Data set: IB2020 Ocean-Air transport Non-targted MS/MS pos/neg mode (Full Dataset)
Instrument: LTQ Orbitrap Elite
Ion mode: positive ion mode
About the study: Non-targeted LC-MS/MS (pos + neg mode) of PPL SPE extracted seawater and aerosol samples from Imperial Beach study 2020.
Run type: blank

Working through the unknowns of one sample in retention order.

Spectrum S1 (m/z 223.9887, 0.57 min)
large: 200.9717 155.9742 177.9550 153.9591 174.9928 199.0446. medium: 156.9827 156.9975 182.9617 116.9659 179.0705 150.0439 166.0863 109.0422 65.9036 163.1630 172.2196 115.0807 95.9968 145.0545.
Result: Likely inorganic or metal-containing ion.

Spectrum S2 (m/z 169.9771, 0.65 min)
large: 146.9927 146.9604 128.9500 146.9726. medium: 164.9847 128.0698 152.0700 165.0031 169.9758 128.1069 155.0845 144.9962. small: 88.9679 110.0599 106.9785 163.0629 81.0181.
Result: Likely inorganic or metal-containing ion.

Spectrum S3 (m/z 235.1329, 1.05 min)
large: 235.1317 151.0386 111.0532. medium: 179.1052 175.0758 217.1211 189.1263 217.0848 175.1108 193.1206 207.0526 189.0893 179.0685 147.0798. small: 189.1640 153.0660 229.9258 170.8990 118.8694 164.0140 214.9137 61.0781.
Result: Tentative composition C14H19O3+. This spectrum alone may not be enough to confirm it.
Assigned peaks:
  147.0798 C10H11O+ (C4H8O2 lost)
  151.0386 C8H7O3+ (C6H12 lost)
  175.1108 C12H15O+ (C2H4O2 lost)
  179.0685 C10H11O3+ (C4H8 lost)
  179.1052 C11H15O2+ (C3H4O lost)
  189.0893 C12H13O2+ (C2H6O lost)
  189.1263 C13H17O+ (CH2O2 lost)
  193.1206 C12H17O2+ (C2H2O lost)
  217.1211 C14H17O2+ (H2O lost)
  235.1317 precursor

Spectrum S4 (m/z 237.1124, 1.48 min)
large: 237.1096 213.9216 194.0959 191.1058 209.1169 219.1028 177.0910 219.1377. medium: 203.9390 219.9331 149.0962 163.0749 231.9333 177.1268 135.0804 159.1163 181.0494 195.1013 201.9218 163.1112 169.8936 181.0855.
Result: Tentative composition C13H17O4+.

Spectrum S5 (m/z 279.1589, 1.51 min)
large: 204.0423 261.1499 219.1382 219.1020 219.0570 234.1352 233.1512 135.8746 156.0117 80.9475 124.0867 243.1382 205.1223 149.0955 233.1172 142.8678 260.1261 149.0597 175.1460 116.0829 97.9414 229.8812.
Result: Composition C16H23O4+; not identified further.

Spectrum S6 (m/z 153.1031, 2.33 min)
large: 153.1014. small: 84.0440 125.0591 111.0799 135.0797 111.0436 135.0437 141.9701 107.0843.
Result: Composition C8H13N2O+; not identified further.

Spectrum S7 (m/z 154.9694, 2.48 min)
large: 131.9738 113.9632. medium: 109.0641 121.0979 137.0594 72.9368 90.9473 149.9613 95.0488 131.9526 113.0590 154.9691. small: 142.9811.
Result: Likely inorganic or metal-containing ion.

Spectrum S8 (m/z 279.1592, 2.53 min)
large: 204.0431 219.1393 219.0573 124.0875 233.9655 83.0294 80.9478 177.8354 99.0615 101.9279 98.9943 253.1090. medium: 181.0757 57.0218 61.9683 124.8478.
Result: Composition C16H23O4+; not identified further. This scan alone may not settle the call.

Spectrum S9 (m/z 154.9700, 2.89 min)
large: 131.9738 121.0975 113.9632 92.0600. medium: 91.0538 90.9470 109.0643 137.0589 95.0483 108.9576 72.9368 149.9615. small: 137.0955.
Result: Likely inorganic or metal-containing ion.

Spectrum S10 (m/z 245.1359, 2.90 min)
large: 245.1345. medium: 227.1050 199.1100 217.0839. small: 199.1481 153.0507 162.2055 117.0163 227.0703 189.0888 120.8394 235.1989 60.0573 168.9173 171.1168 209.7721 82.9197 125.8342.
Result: Composition C10H22NaO5+; not identified further. This ion alone may not settle the call.

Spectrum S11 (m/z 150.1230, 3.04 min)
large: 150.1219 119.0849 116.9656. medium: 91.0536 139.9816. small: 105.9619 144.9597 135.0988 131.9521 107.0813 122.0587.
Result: Likely inorganic or metal-containing ion. This scan alone may not settle the call.

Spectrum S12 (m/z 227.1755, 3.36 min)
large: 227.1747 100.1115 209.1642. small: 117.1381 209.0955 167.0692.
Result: Composition C12H23N2O2+; not identified further. This scan alone may not settle the call.
Assigned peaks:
  100.1115 C6H14N+
  117.1381 C6H17N2+
  209.1642 C12H21N2O+ (H2O lost)
  227.1747 precursor
Possible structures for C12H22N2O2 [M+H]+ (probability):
  1,8-diazacyclotetradecane-2,7-dione, O=C1CCCCC(=O)NCCCCCCN1 (0.16)
  none of these (0.84)

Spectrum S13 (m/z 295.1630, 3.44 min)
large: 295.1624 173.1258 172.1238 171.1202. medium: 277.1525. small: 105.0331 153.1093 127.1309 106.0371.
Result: Tentative composition C13H24N2NaO4+. This ion alone may not settle the call.

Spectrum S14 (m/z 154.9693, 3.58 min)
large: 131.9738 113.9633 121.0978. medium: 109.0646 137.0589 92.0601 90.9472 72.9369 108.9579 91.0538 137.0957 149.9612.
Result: Likely inorganic or metal-containing ion.

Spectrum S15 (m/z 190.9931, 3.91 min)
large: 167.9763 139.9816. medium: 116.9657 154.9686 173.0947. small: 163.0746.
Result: Likely inorganic or metal-containing ion.
